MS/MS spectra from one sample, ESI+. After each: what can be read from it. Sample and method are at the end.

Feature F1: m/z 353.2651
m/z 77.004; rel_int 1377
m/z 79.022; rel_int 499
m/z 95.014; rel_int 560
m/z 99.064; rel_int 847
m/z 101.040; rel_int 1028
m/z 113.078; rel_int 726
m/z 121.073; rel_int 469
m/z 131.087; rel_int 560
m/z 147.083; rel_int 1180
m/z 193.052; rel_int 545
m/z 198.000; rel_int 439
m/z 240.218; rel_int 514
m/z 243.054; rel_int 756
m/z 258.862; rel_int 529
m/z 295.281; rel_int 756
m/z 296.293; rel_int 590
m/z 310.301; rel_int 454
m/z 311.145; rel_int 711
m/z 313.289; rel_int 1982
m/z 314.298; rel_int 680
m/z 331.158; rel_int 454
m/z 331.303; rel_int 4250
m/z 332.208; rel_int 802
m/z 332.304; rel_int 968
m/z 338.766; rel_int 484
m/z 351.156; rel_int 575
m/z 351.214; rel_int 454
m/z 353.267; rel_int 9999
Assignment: Ion formula C19H38NaO4+; adduct and structure open. Another ion of the same compound would help confirm this. tR 5.2 min.

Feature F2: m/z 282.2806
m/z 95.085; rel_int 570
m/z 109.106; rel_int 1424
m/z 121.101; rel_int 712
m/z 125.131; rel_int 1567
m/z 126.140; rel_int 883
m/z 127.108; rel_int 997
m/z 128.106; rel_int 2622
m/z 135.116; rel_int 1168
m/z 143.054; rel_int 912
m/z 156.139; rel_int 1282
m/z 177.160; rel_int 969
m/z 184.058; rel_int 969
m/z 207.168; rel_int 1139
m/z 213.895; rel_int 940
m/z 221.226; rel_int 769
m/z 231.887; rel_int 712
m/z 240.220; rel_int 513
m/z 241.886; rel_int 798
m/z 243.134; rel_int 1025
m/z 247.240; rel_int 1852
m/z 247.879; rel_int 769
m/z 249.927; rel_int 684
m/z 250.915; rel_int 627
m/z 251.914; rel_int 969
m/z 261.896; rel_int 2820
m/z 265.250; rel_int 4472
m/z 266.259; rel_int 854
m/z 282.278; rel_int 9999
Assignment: Assigned ions: 265.250 C18H33O+, 247.240 C18H31+, 128.106 C7H14NO+. C18H36NO+; most likely C18H35NO as [M+H]+. No structure assigned. (p = 0.77). tR 5.2 min.

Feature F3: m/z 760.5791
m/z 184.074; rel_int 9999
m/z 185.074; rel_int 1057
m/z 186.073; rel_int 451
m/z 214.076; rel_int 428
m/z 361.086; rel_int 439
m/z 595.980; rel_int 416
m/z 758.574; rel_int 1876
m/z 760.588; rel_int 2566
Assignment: Tentatively the lipid PC 34:1 (C42H82NO8P, [M+H]+). A better scan would help confirm this. (p = 0.64). tR 5.3 min.

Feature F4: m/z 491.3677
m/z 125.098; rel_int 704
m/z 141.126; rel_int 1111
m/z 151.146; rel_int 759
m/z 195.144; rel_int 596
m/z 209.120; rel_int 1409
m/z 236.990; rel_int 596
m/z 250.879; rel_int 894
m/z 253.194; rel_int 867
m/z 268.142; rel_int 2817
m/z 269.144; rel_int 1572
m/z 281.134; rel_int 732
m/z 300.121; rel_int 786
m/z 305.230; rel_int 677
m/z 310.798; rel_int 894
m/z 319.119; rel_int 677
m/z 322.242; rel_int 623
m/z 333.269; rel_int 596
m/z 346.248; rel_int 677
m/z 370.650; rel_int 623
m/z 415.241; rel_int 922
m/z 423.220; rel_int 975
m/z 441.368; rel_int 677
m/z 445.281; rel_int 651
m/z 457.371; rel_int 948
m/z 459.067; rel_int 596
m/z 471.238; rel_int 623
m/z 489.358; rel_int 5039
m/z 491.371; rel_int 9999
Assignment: Tentative composition C30H51O5+. A better scan would help confirm this. tR 5.4 min.

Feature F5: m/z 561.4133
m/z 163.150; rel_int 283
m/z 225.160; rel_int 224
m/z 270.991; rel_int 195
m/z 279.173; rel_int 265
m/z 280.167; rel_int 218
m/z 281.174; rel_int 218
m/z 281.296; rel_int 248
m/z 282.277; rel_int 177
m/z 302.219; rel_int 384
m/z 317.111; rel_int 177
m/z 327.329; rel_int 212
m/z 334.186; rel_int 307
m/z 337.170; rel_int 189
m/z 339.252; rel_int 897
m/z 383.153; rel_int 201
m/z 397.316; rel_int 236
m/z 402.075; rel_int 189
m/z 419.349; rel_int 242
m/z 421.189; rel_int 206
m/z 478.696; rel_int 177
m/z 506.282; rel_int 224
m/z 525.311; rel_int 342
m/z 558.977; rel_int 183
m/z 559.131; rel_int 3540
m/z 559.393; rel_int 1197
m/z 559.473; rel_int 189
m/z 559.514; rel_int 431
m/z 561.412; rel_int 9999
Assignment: Tentative composition C32H58NaO6+. A better scan would help confirm this. tR 5.4 min.

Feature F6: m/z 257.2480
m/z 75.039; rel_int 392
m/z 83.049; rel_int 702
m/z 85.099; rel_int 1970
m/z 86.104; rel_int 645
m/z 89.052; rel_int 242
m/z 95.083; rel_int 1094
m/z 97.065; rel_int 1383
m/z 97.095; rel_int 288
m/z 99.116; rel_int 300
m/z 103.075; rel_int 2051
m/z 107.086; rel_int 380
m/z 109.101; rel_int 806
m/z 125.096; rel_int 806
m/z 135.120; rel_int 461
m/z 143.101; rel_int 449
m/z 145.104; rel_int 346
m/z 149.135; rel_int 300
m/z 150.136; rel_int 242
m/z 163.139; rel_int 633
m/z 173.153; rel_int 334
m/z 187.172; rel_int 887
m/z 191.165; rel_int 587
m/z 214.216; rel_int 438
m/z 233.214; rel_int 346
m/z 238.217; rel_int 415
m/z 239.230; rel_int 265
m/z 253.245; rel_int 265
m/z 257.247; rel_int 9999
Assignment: Fragments: 125.096 C8H13O+, 109.101 C8H13+, 103.075 C5H11O2+, 97.065 C6H9O+, 85.099 C6H13+, 83.049 C5H7O+. C16H33O2+; most likely C16H32O2 as [M+H]+. No structure assigned. (p = 0.90). tR 5.4 min.
Chance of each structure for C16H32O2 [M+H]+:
- Methyl pentadecanoate, CCCCCCCCCCCCCCC(=O)OC, p=0.34
- Tetradecyl acetate, CCCCCCCCCCCCCCOC(C)=O, p=0.07
- not listed, p=0.59

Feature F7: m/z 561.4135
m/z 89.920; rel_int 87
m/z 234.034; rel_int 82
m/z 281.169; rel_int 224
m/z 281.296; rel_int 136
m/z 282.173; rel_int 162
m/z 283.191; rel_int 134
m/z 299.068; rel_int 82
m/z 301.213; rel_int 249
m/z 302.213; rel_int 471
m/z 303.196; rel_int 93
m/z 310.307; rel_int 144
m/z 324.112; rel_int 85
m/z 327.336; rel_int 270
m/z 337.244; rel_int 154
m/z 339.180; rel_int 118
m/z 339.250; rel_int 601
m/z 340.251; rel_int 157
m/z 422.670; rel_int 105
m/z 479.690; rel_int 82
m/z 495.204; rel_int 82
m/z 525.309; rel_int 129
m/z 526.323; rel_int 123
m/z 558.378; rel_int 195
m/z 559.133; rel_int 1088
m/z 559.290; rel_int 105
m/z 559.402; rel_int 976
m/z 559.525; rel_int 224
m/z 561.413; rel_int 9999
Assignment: Tentative composition C32H58NaO6+. A better scan would help confirm this. tR 5.4 min.

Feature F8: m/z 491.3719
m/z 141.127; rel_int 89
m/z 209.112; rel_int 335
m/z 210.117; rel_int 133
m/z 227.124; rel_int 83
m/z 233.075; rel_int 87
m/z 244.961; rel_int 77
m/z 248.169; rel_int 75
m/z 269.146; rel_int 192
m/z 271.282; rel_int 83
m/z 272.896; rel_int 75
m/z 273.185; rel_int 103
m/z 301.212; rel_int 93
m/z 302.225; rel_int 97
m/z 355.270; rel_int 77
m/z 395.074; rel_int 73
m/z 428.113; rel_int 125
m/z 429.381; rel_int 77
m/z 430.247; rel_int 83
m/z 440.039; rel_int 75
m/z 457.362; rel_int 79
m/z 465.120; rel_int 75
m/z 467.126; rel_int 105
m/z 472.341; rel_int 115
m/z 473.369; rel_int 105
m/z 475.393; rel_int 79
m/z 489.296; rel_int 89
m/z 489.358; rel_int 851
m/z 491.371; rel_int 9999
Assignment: Tentative composition C30H51O5+. A better scan would help confirm this. tR 5.4 min.

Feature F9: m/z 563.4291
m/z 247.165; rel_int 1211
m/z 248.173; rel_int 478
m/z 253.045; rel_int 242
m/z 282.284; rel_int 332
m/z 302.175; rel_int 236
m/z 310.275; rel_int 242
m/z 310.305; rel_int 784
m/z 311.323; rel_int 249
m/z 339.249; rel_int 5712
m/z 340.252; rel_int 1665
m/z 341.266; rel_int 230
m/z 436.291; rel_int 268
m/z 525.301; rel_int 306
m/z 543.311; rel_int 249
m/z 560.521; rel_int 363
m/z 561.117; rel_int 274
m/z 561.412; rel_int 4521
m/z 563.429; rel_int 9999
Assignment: C32H60NaO6+; most likely C32H60O6 as [M+Na]+. No structure assigned. tR 5.5 min.

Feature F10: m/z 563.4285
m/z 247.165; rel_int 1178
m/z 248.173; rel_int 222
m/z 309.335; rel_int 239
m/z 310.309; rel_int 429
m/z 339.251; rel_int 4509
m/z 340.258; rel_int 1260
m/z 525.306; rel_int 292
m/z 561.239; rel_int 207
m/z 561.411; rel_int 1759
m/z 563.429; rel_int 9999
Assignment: C32H60NaO6+; most likely C32H60O6 as [M+Na]+. No structure assigned. (p = 0.73). tR 5.5 min.

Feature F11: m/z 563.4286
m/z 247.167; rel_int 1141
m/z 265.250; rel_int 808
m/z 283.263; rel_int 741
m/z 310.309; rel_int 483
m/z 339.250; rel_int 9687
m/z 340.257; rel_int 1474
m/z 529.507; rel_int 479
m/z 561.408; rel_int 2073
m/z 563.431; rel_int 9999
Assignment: C32H60NaO6+; most likely C32H60O6 as [M+Na]+. No structure assigned. A better scan would help confirm this. (p = 0.72). tR 5.5 min.

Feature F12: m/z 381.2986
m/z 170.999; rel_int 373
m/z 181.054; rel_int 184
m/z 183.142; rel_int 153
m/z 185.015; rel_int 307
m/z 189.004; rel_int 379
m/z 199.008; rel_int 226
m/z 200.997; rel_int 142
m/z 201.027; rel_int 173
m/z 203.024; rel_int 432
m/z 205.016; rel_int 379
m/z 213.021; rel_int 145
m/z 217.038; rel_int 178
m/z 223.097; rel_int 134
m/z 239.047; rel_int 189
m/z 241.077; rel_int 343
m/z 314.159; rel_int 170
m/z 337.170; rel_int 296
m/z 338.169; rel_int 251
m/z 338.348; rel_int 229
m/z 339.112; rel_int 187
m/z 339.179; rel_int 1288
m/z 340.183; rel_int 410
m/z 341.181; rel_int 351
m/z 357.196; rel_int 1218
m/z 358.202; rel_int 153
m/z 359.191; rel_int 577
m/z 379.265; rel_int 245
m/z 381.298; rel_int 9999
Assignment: Ion formula C21H42NaO4+; adduct and structure open. Another ion of the same compound would help confirm this. tR 5.5 min.

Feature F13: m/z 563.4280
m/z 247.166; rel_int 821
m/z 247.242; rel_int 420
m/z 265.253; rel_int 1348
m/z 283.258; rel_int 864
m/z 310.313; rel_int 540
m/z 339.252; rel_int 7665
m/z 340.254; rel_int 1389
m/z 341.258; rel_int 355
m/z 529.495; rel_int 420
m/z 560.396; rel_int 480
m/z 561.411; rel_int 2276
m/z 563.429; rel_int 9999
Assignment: C32H60NaO6+; most likely C32H60O6 as [M+Na]+. No structure assigned. A better scan would help confirm this. (p = 0.72). tR 5.5 min.

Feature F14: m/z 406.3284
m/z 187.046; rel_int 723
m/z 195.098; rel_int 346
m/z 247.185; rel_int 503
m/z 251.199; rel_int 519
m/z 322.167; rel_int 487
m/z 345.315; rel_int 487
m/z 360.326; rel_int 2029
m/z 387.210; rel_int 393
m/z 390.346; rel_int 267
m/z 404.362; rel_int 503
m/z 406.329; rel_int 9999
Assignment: Tentative composition C25H44NO3+. A better scan would help confirm this. tR 5.5 min.

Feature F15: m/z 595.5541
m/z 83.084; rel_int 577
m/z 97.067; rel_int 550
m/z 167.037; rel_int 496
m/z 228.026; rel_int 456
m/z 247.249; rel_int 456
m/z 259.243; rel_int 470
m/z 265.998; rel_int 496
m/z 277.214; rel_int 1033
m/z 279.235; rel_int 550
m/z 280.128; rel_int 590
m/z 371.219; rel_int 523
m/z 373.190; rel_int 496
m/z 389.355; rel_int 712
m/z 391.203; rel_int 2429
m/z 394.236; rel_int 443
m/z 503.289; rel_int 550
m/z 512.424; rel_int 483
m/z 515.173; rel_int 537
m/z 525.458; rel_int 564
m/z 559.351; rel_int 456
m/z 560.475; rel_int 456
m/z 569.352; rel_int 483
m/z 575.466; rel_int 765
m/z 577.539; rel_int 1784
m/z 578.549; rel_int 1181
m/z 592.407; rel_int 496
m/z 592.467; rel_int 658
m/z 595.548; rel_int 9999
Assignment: Precursor loses H2O to 577.539. Low-mass fragments fit 83.084 C6H11+. No confident formula. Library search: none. tR 5.5 min.

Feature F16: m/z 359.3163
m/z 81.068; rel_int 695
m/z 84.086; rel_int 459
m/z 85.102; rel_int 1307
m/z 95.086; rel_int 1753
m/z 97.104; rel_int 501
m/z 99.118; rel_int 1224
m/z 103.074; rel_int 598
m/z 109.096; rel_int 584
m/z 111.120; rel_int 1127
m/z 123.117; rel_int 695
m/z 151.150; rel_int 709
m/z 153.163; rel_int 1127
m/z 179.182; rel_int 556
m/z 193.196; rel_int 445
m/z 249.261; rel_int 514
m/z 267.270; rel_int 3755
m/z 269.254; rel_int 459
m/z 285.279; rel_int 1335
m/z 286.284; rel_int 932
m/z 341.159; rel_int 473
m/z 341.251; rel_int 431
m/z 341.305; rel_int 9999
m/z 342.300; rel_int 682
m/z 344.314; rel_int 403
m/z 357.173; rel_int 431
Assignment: Precursor loses H2O to 341.305. Assigned ions: 341.305 C21H41O3+, 267.270 C18H35O+. Tentatively the lipid MG 18:0 (C21H42O4, [M+H]+). (p = 0.70). tR 5.6 min.

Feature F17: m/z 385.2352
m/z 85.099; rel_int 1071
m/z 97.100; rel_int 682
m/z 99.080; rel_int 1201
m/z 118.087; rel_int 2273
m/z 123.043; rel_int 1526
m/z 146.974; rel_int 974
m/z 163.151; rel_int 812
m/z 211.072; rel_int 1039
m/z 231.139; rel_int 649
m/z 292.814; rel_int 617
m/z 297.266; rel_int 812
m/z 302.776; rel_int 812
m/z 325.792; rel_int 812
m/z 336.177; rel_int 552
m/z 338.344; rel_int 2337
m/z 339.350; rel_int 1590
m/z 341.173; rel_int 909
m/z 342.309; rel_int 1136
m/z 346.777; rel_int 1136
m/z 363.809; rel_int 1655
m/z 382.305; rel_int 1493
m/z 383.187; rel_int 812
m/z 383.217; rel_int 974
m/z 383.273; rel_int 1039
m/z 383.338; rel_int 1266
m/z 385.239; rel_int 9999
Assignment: Tentative composition C22H34NaO4+. A better scan would help confirm this. tR 5.6 min.

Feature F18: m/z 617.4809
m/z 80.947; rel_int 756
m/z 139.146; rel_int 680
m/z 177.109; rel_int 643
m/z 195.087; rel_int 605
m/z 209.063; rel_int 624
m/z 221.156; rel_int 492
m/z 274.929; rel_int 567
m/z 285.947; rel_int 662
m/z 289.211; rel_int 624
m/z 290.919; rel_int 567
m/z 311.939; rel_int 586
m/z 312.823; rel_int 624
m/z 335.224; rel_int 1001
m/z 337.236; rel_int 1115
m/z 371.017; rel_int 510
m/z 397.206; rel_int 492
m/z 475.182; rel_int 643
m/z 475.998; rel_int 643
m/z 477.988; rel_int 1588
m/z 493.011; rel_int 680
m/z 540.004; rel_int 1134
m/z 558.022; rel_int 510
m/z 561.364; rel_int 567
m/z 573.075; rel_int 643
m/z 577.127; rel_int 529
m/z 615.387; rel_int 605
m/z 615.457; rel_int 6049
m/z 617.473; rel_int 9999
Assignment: Tentative composition C36H66NaO6+. A better scan would help confirm this. tR 5.7 min.

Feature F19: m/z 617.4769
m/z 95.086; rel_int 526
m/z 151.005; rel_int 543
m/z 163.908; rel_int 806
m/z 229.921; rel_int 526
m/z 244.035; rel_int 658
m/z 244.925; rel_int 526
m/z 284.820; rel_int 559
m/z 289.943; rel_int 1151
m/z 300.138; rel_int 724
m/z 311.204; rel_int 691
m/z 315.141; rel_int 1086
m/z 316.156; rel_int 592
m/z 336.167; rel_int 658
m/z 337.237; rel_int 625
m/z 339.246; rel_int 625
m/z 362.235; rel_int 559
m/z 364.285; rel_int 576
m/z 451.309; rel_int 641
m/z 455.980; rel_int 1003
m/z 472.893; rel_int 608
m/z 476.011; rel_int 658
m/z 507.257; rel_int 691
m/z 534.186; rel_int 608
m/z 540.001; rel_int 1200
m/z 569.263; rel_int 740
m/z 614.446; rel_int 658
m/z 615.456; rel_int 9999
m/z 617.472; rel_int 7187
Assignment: Tentative composition C36H66NaO6+. A better scan would help confirm this. tR 5.7 min.

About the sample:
Organism: Homo sapiens
MS platform: maXis
Study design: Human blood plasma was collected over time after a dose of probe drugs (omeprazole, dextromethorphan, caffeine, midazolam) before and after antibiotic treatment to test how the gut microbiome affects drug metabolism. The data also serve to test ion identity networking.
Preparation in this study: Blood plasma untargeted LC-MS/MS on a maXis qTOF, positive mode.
Sample metadata: time: 120 min after dosing; treatment: probe drugs (omeprazole, dextromethorphan, caffeine, midazolam); material: blood plasma; clinical group: after antibiotics; method: LC-MS/MS positive mode maXis
Dataset: INN - Drug Metabolism Blood
